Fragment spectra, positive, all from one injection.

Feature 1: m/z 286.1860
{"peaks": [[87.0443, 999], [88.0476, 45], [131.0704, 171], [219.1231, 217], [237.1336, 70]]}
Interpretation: Ion C11H28NO7+, likely [M+NH4]+ of C11H24O7; structure open. Estimated probability 0.71. RT = 88 s.
Structure candidates for C11H24O7 [M+NH4]+, most likely first: COC(O)COCCOCCOCCOCCO (0.15) | not listed (0.85)

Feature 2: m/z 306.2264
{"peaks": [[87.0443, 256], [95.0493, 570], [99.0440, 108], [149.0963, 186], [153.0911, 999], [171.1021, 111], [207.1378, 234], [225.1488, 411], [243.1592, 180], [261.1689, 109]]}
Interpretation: Neutral losses: C2H7N to 261.1689. Main product ions: 153.0911 C9H13O2+, 95.0493 C6H7O+. Ion formula probably C15H32NO5+. Estimated probability 0.69. RT = 88 s

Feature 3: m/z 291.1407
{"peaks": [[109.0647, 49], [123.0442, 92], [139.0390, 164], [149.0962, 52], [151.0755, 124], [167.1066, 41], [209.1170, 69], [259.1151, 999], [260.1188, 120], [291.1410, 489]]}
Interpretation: Neutral losses: CH4O to 259.1151. Ion formula probably C11H24NaO7+. This ion alone may not settle the call. Estimated probability 0.69. RT = 89 s

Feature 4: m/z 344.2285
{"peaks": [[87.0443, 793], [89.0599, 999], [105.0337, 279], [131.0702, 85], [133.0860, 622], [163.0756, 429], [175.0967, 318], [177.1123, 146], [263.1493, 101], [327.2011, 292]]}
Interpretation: Neutral losses: NH3 to 327.2011. Peaks explained: 133.0860 C6H13O3+, 89.0599 C4H9O2+, 87.0443 C4H7O2+. Likely heptaethylene glycol, OCCOCCOCCOCCOCCOCCOCCO (C14H30O8, [M+NH4]+). Likely class: Organooxygen compounds. Estimated probability 0.85. RT = 89 s.
Structure candidates for C14H30O8 [M+NH4]+, most likely first: heptaethylene glycol, OCCOCCOCCOCCOCCOCCOCCO (0.85) | not listed (0.15)

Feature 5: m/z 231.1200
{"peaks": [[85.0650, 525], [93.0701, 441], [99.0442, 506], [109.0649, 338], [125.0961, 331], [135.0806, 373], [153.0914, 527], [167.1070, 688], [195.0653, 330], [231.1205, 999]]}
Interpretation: Composition C9H20NaO5+; not identified further. This ion alone may not settle the call. Estimated probability 0.94. RT = 89 s

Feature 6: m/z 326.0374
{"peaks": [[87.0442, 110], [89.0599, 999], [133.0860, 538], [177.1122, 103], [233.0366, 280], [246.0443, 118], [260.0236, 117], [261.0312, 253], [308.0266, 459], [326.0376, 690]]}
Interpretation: Neutral losses: H2O to 308.0266. Composition C11H12N5O3S2+; not identified further. RT = 90 s

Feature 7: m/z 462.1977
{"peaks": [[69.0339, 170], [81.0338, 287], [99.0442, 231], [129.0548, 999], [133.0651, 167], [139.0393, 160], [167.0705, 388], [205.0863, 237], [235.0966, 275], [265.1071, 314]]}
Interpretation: Main product ions: 265.1071 C14H17O5+, 167.0705 C9H11O3+, 129.0548 C6H9O3+, 81.0338 C5H5O+. Ion C20H32NO11+, likely [M+NH4]+ of C20H28O11; structure open. Estimated probability 0.81. RT = 91 s

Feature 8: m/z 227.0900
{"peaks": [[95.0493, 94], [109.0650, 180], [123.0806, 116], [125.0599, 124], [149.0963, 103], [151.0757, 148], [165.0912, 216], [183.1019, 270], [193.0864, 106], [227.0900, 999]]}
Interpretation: Ion C11H15O5+, likely [M+H]+ of C11H14O5; structure open. A better scan would help confirm this. Estimated probability 0.71. RT = 91 s

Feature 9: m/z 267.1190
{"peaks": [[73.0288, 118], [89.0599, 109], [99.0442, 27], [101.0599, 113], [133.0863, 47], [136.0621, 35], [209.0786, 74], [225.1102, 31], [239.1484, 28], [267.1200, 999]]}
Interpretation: By mass alone: 89.0599 C4H9O2+, 73.0288 C3H5O2+. Formula candidates: C9H19N2O7+, score 0.17. RT = 92 s

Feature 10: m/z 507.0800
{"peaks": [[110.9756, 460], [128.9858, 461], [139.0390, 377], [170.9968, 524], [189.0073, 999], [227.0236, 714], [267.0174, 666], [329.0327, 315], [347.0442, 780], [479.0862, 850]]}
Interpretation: Reads as metal adduct ion. Estimated probability 0.75. RT = 93 s

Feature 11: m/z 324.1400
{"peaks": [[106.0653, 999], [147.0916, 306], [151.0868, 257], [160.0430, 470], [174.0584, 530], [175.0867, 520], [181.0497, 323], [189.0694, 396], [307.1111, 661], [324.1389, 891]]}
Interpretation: Likely CC1(C)SC(CNC(=O)C(N)c2ccccc2)NC1C(=O)O (C15H21N3O3S, [M+H]+). Likely class: Carboxylic acids and derivatives. Estimated probability 0.70. RT = 93 s.
Structure candidates for C15H21N3O3S [M+H]+, most likely first: CC1(C)SC(CNC(=O)C(N)c2ccccc2)NC1C(=O)O (0.70) | not listed (0.30)

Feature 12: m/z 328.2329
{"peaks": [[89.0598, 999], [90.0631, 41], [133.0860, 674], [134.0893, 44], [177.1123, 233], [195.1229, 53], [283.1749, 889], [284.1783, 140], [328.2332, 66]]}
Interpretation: Neutral losses: C2H7N to 283.1749. Assigned ions: 283.1749 C12H27O7+, 177.1123 C8H17O4+, 133.0860 C6H13O3+, 89.0598 C4H9O2+. [M+NH4]+ of C14H30O7; best candidate, uncertain: CCOCCOCCOCCOCCOCCOCCO. Likely class: Organooxygen compounds. Estimated probability 0.63. RT = 94 s.
Structure candidates for C14H30O7 [M+NH4]+, most likely first: CCOCCOCCOCCOCCOCCOCCO (0.63) | not listed (0.37)

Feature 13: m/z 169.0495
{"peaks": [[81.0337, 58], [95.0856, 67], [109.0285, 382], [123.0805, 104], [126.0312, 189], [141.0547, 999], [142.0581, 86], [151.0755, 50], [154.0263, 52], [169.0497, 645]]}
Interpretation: Neutral losses: CO to 141.0547, C2H4O2 to 109.0285. Main product ions: 141.0547 C7H9O3+, 109.0285 C6H5O2+, 81.0337 C5H5O+. Ion C8H9O4+, likely [M+H]+ of C8H8O4; structure open. Estimated probability 0.82. RT = 94 s.
Structure candidates for C8H8O4 [M+H]+, most likely first: 2,6-Dimethoxyquinone, COC1=CC(=O)C=C(OC)C1=O (0.30) | 2,5-Dimethoxy-1,4-benzoquinone, COC1=CC(=O)C(OC)=CC1=O (0.17) | 4,5-dimethoxycyclohexa-3,5-diene-1,2-dione, COC1=CC(=O)C(=O)C=C1OC (0.09) | 3,5-dimethoxycyclohexa-3,5-diene-1,2-dione, COC1=CC(=O)C(=O)C(OC)=C1 (0.05) | not listed (0.39)

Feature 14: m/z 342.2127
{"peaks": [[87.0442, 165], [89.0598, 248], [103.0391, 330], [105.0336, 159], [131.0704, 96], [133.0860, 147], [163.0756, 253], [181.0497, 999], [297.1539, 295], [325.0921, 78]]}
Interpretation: Neutral losses: C2H7N to 297.1539. Fragment formulas: 181.0497 C9H9O4+, 103.0391 C4H7O3+. Ion formula probably C14H32NO8+. Estimated probability 0.67. RT = 95 s

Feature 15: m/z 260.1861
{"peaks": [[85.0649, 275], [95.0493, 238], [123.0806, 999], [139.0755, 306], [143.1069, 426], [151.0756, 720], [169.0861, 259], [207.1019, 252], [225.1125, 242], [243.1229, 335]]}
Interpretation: Fragment formulas: 143.1069 C8H15O2+, 139.0755 C8H11O2+, 123.0806 C8H11O+, 85.0649 C5H9O+. Ion formula probably C13H26NO4+. Estimated probability 0.59. RT = 96 s

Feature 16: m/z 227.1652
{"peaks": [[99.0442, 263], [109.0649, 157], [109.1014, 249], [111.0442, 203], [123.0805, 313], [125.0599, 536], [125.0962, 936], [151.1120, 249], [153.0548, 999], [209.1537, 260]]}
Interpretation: Neutral losses: H2O to 209.1537. Main product ions: 125.0962 C8H13O+, 125.0599 C7H9O2+. Ion C13H23O3+, likely [M+H]+ of C13H22O3; structure open. Estimated probability 0.97. RT = 97 s

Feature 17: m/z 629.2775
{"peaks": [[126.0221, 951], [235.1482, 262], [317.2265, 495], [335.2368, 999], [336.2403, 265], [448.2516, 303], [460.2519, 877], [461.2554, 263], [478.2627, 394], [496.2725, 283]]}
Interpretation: Ion formula probably C26H49N2O11S2+. Estimated probability 0.51. RT = 97 s

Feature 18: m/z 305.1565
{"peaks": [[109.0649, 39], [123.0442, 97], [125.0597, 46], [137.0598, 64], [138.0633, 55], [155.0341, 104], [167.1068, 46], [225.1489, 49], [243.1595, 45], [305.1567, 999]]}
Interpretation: Composition C12H26NaO7+; not identified further. Likely class: Organooxygen compounds. This ion alone may not settle the call. Estimated probability 0.96. RT = 98 s

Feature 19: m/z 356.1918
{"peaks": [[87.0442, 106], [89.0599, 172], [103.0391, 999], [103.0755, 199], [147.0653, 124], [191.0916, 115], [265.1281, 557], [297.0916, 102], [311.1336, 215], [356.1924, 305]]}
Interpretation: Neutral losses: C2H7N to 311.1336, C3H9NO2 to 265.1281. Main product ions: 265.1281 C11H21O7+, 103.0391 C4H7O3+. [M+NH4]+ of C14H26O9; best candidate, uncertain: CCOC(=O)COCCOCCOCCOCCOCC(=O)O. Likely class: Carboxylic acids and derivatives. Estimated probability 0.69. RT = 98 s.
Structure candidates for C14H26O9 [M+NH4]+, most likely first: CCOC(=O)COCCOCCOCCOCCOCC(=O)O (0.69) | not listed (0.31)

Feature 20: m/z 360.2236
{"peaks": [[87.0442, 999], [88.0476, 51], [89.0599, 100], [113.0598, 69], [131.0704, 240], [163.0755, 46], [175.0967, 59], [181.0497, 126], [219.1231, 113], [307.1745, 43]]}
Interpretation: Ion formula probably C14H34NO9+. Estimated probability 0.58. RT = 99 s

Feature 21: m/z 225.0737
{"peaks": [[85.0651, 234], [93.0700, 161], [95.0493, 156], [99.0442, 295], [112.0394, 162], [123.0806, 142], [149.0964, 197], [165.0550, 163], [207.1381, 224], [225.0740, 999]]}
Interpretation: Assigned ions: 165.0550 C9H9O3+, 99.0442 C5H7O2+, 85.0651 C5H9O+. Ion C9H14NaO5+, likely [M+Na]+ of C9H14O5; structure open. Estimated probability 0.75. RT = 99 s

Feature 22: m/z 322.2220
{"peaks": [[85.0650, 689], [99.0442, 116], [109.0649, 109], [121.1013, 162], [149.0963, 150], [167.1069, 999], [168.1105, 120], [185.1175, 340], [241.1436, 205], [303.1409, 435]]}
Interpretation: Ion C15H32NO6+, likely [M+NH4]+ of C15H28O6; structure open. Estimated probability 0.87. RT = 99 s

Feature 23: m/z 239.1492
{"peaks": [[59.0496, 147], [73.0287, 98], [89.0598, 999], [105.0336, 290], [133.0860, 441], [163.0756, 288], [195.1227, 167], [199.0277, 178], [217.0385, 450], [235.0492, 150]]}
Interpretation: Main product ions: 195.1227 C8H19O5+, 133.0860 C6H13O3+, 105.0336 C7H5O+, 89.0598 C4H9O2+, 73.0287 C3H5O2+, 59.0496 C3H7O+. Ion C10H23O6+, likely [M+H]+ of C10H22O6; structure open. Estimated probability 0.89. RT = 100 s.
Structure candidates for C10H22O6 [M+H]+, most likely first: pentaethylene glycol, OCCOCCOCCOCCOCCO (0.43) | 4-[2-[2-(2-hydroxyethoxy)ethoxy]ethoxy]butane-1,3-diol, OCCOCCOCCOCC(O)CCO (0.03) | not listed (0.54)

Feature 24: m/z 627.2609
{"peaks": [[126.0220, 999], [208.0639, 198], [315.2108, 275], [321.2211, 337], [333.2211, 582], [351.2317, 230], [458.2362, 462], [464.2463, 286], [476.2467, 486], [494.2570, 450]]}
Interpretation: Ion C26H47N2O11S2+, likely [M+NH4]+ of C26H43NO11S2; structure open. Estimated probability 0.81. RT = 100 s

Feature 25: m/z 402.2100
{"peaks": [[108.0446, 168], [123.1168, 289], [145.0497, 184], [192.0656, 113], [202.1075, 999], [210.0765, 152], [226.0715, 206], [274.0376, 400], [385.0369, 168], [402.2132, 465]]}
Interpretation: Ion formula probably C19H32NO8+. A better scan would help confirm this. Estimated probability 0.66. RT = 100 s.
Structure candidates for C19H31NO8 [M+H]+, most likely first: CC1(C)CC(OC(=O)CCC(=O)O)CC(C)(C)N1CCOC(=O)CCC(=O)O (in silico) (0.13) | not listed (0.87)

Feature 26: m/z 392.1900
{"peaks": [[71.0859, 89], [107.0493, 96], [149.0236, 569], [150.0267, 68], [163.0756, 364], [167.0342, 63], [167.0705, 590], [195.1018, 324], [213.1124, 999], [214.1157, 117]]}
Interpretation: [M+NH4]+ of C17H26O9; a weak lead is Dihydrosyringin, COc1cc(CCCO)cc(OC)c1OC1OC(CO)C(O)C(O)C1O or something close to it. Likely class: Organooxygen compounds. Estimated probability 0.62. RT = 102 s.
Structure candidates for C17H26O9 [M+NH4]+, most likely first: Dihydrosyringin, COc1cc(CCCO)cc(OC)c1OC1OC(CO)C(O)C(O)C1O (0.62) | not listed (0.38)

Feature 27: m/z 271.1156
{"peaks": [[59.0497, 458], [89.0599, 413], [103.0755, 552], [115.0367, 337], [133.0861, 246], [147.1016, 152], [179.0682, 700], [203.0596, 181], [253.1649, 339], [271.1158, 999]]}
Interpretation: Ion formula probably C13H19O6+. A better scan would help confirm this. Estimated probability 0.53. RT = 102 s.
Structure candidates for C13H18O6 [M+H]+, most likely first: COC(=O)C1=COC(C)C(C=O)C1CC1OCCO1 (0.14) | not listed (0.86)

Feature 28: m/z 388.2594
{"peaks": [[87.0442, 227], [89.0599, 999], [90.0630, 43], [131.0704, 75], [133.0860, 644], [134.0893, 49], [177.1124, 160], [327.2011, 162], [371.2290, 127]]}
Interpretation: By mass alone: 89.0599 C4H9O2+, 87.0442 C4H7O2+. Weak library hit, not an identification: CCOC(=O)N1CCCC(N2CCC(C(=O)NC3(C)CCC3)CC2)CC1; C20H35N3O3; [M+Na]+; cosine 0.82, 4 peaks. RT = 102 s

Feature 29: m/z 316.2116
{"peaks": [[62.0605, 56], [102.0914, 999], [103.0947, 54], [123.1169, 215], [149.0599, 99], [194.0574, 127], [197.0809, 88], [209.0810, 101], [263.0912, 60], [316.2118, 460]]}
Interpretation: Peaks explained: 123.1169 C9H15+, 102.0914 C5H12NO+. Ion C16H30NO5+, likely [M+H]+ of C16H29NO5; structure open. Estimated probability 0.80. RT = 102 s.
Structure candidates for C16H29NO5 [M+H]+, most likely first: COC(=O)CCC(=O)OCCN1C(C)(C)CC(O)CC1(C)C (0.13) | not listed (0.87)

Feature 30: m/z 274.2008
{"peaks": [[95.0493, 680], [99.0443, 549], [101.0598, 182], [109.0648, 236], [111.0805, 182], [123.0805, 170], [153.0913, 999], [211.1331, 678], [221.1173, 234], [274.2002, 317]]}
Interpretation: Ion formula probably C14H28NO4+. Estimated probability 0.69. RT = 102 s

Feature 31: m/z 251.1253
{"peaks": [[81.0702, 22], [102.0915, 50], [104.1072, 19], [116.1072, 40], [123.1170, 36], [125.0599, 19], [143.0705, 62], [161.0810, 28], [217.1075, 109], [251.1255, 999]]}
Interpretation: Ion C12H20NaO4+, likely [M+Na]+ of C12H20O4; structure open. RT = 103 s

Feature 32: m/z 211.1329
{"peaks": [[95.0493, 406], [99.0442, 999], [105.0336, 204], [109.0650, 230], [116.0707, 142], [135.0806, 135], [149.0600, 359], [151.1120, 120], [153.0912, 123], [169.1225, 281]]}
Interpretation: Neutral losses: C2H2O to 169.1225, C2H4O2 to 151.1120. Ion C12H19O3+, likely [M+H]+ of C12H18O3; structure open. Estimated probability 0.87. RT = 103 s

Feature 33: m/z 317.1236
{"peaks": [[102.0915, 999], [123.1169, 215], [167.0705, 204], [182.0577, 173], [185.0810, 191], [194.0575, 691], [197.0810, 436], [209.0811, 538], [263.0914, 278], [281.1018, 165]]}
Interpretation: Neutral losses: 2 H2O to 281.1018, 3 H2O to 263.0914, C5H8O4 to 185.0810. Main product ions: 263.0914 C14H15O5+, 209.0811 C11H13O4+, 197.0810 C10H13O4+, 185.0810 C9H13O4+, 167.0705 C9H11O3+, 123.1169 C9H15+. Ion C14H21O8+, likely [M+H]+ of C14H20O8; structure open. Estimated probability 0.95. RT = 104 s

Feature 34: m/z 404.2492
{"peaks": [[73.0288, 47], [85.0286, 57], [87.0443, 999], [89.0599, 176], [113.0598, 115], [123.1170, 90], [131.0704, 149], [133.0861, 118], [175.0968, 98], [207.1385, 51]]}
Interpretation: Ion formula probably C16H38NO10+. This ion alone may not settle the call. Estimated probability 0.61. RT = 105 s

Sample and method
Source: Homo sapiens
Mass spectrometer: Q Exactive
This injection: method: C18 reverse phase, positive ESI, Q Exactive; time: day 1; extract: ethanol-water (9:1); material: feces
Keywords: SEED, untargeted metabolomics, fecal
